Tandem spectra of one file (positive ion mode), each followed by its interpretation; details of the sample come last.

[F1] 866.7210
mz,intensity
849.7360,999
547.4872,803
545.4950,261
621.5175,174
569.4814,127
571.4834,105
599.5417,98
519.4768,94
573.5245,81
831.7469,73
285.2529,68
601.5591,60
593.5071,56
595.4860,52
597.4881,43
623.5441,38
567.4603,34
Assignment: Best ion formula, uncertain: C55H96NO6+. A better scan would help confirm this. It comes off at 26.3 min.

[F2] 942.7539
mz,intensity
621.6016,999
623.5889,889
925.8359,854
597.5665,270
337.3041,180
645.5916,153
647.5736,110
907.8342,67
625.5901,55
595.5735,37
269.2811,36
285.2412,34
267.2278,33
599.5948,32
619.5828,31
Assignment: Best ion formula, uncertain: C61H100NO6+. A better scan would help confirm this. It comes off at 26.2 min.

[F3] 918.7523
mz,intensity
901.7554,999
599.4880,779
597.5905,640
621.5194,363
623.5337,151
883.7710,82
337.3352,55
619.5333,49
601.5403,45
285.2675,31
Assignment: Best ion formula, uncertain: C59H100NO6+. It comes off at 26.3 min.

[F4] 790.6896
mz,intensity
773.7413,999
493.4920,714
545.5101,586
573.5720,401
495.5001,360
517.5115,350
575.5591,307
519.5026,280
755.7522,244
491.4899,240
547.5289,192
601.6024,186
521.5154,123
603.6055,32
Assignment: Best ion formula, uncertain: C49H92NO6+. It comes off at 26.2 min.

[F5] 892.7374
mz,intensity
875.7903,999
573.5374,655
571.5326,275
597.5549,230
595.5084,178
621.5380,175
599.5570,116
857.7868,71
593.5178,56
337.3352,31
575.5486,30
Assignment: Best ion formula, uncertain: C57H98NO6+. A better scan would help confirm this. It comes off at 26.3 min.

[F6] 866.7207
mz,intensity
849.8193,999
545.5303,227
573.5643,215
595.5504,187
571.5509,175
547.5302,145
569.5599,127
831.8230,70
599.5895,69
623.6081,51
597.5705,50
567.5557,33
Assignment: Best ion formula, uncertain: C55H96NO6+. It comes off at 26.1 min.

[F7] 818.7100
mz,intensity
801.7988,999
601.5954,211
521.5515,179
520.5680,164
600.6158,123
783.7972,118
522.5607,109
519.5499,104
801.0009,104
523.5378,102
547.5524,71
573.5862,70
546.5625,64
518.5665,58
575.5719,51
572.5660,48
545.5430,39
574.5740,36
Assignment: Best ion formula, uncertain: C51H94NO6+. The selected precursor is its M+2 isotope peak. It comes off at 26.3 min.

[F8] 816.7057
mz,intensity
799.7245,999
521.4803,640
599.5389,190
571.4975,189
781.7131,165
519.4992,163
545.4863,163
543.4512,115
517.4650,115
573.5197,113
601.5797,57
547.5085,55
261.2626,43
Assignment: Best ion formula, uncertain: C51H94NO6+. A better scan would help confirm this. It comes off at 26.4 min.

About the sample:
Species: Homo sapiens
Instrument: LTQ Velos ETD
This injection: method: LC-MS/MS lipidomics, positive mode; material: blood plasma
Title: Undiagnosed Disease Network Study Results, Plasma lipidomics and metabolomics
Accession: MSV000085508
